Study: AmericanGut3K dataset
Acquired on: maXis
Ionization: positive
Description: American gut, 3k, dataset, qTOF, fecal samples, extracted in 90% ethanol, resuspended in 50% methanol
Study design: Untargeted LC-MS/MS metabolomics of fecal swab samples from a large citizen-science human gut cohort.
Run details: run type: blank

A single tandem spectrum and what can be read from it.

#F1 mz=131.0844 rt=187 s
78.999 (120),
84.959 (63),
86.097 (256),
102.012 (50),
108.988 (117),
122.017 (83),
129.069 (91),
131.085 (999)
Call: Small ions: 129.069 C10H9+.
